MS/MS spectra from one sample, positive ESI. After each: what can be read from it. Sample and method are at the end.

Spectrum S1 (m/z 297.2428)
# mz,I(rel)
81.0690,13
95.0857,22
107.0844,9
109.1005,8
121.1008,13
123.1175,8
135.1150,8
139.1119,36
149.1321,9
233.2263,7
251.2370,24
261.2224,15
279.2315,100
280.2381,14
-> C18H33O3+; most likely C18H32O3 as [M+H]+. No structure assigned. (p = 0.89). Retention 5.4 min.
Fragment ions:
81.0690 C6H9+
95.0857 C7H11+
107.0844 C8H11+
109.1005 C8H13+
121.1008 C9H13+
123.1175 C9H15+
139.1119 C9H15O+
149.1321 C11H17+
233.2263 C17H29+ loss of CH2O2 + H2O
251.2370 C17H31O+ loss of CH2O2
279.2315 C18H31O2+ loss of H2O

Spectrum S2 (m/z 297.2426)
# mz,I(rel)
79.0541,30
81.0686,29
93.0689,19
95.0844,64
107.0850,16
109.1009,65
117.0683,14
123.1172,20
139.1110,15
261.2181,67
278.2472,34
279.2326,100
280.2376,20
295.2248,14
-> Ion formula C18H33O3+; adduct and structure open. Retention 5.2 min.

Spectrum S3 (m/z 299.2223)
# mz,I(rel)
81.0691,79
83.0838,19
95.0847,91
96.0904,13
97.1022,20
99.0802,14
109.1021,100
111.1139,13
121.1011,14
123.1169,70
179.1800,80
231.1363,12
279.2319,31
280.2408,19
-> Ion formula C17H31O4+; adduct and structure open. This scan alone may not settle the call. (p = 0.94). Retention 5.3 min.
Fragment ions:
81.0691 C6H9+
95.0847 C7H11+
99.0802 C6H11O+
121.1011 C9H13+
123.1169 C9H15+
179.1800 C13H23+

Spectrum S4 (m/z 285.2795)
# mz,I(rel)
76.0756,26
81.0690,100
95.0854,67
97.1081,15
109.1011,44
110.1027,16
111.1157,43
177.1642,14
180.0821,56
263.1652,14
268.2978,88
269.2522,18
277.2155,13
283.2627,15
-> Ion formula probably C18H37O2+. Retention 5.3 min.

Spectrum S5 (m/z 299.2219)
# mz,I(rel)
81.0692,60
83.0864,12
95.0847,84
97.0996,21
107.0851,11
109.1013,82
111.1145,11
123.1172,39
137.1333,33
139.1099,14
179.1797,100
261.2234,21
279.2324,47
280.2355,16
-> Ion formula C17H31O4+; adduct and structure open. This scan alone may not settle the call. (p = 0.94). Retention 5.2 min.
Fragment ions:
81.0692 C6H9+
95.0847 C7H11+
107.0851 C8H11+
109.1013 C8H13+
123.1172 C9H15+
179.1797 C13H23+

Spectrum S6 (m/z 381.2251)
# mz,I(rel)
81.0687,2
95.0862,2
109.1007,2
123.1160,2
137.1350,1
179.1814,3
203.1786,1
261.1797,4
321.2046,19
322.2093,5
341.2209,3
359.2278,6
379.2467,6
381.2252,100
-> Ion formula probably C19H34NaO6+. Retention 5.2 min.

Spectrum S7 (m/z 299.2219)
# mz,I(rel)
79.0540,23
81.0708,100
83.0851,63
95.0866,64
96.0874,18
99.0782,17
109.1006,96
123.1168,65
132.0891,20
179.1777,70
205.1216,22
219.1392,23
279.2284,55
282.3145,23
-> Ion formula C17H31O4+; adduct and structure open. This scan alone may not settle the call. Retention 5.3 min.

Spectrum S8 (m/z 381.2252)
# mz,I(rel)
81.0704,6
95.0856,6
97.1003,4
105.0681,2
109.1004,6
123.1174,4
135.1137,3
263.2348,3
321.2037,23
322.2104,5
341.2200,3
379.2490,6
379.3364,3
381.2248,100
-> Ion formula probably C19H34NaO6+. (p = 0.60). Retention 5.3 min.
Fragment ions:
81.0704 C6H9+
95.0856 C7H11+
97.1003 C7H13+
109.1004 C8H13+
123.1174 C9H15+
263.2348 C16H32NaO+
321.2037 C17H30NaO4+ loss of C2H4O2
381.2248 C19H34NaO6+ precursor

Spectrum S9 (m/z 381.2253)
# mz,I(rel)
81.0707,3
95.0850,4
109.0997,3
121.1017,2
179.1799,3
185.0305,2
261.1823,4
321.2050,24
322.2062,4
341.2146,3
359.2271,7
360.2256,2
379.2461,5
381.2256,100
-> C19H34NaO6+; most likely C19H34O6 as [M+Na]+. No structure assigned. This scan alone may not settle the call. (p = 0.93). Retention 5.2 min.
Fragment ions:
95.0850 C7H11+
121.1017 C9H13+
179.1799 C13H23+
261.1823 C15H26NaO2+
321.2050 C19H29O4+ loss of H5NaO2
381.2256 C19H34NaO6+ precursor

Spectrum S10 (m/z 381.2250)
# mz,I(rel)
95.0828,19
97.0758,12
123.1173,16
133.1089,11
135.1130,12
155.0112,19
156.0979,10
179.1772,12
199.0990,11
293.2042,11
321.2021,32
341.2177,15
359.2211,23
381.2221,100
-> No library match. Formula: undetermined. Mass differences fit C2H4O2 to 321.2021. Small ions: 97.0758 C5H9N2+. Retention 5.3 min.

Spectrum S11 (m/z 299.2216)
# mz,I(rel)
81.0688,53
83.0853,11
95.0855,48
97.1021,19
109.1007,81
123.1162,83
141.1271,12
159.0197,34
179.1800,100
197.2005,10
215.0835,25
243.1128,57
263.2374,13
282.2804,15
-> Ion formula C17H31O4+; adduct and structure open. This scan alone may not settle the call. (p = 0.94). Retention 5.2 min.
Fragment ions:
81.0688 C6H9+
83.0853 C6H11+
95.0855 C7H11+
109.1007 C8H13+
123.1162 C9H15+
141.1271 C9H17O+
179.1800 C13H23+

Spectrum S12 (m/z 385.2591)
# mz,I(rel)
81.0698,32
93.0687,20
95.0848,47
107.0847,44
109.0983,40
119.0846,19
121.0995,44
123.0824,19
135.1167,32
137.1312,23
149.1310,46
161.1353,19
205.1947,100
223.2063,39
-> C21H37O6+; most likely C21H36O6 as [M+H]+. No structure assigned. Retention 5.3 min.

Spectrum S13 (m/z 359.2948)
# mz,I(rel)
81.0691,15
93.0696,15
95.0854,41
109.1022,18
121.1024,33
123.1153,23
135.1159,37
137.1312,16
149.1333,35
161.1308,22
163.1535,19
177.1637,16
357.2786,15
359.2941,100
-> Ion formula C24H39O2+; adduct and structure open. Retention 5.3 min.

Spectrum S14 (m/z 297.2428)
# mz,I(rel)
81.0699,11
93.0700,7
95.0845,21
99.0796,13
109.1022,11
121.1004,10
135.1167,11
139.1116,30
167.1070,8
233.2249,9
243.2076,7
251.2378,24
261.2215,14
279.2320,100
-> C18H33O3+; most likely C18H32O3 as [M+H]+. No structure assigned. (p = 0.87). Retention 5.4 min.
Fragment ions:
81.0699 C6H9+
93.0700 C7H9+
95.0845 C7H11+
99.0796 C6H11O+
121.1004 C9H13+
135.1167 C10H15+
139.1116 C9H15O+
167.1070 C10H15O2+
233.2249 C17H29+ loss of CH2O2 + H2O
261.2215 C18H29O+ loss of 2 H2O
279.2320 C18H31O2+ loss of H2O

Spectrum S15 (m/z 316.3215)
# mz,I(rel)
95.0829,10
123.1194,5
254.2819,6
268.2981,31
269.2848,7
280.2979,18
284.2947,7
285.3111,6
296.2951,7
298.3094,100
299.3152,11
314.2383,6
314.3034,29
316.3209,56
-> C19H42NO2+; most likely C19H41NO2 as [M+H]+. No structure assigned. (p = 0.80). Retention 5.2 min.
Fragment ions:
284.2947 C18H38NO+ loss of CH4O
298.3094 C19H40NO+ loss of H2O
316.3209 C19H42NO2+ precursor

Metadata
Sample origin: Homo sapiens
Mass spectrometer: maXis
This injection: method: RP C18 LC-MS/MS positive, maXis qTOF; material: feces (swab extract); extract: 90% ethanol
Study: AMG 500 antibiotics 09222016
